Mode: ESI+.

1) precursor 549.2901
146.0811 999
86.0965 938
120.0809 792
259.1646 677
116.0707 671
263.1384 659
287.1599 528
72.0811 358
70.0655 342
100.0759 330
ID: Likely formula C27H40N4O8 ([M+H]+, ion C27H41N4O8+). RT 2.7 min.
Assigned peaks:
287.1599 C13H23N2O5+
263.1384 C14H19N2O3+
259.1646 C12H23N2O4+
146.0811 C6H12NO3+
120.0809 C8H10N+
116.0707 C5H10NO2+
100.0759 C5H10NO+
86.0965 C5H12N+
72.0811 C4H10N+
70.0655 C4H8N+

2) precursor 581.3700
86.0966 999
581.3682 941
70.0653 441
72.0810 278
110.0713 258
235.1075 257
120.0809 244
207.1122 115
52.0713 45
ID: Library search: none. No formula scored well. By mass alone: 120.0809 C8H10N+, 86.0966 C5H12N+, 72.0810 C4H10N+, 70.0653 C4H8N+. Commonly read as 120.0809 (phenylalanine immonium), 86.0966 (leucine or isoleucine immonium), 70.0653 (proline immonium), though other structures fit. RT 2.7 min.

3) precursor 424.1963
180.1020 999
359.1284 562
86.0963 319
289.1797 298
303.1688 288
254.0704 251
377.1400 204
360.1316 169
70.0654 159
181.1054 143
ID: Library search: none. No formula scored well. By mass alone: 86.0963 C5H12N+, 70.0654 C4H8N+. Commonly read as 86.0963 (leucine or isoleucine immonium), 70.0654 (proline immonium), though other structures fit. RT 2.7 min.

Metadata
Organism: Mus musculus
Mass spectrometer: Q Exactive
Study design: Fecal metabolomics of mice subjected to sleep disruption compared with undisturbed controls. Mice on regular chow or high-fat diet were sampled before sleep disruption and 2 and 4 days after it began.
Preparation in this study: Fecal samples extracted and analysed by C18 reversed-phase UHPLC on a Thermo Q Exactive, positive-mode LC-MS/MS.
Latitude and longitude as deposited: 42.06 N, 87.67 W
Material: feces
Treatment: sleep disruption
Time: day 4 of sleep disruption
Medium: high-fat diet
Method: C18 RP UHPLC, Q Exactive, positive mode
Strain: C57BL/6N
Title: ONR MouseStudy
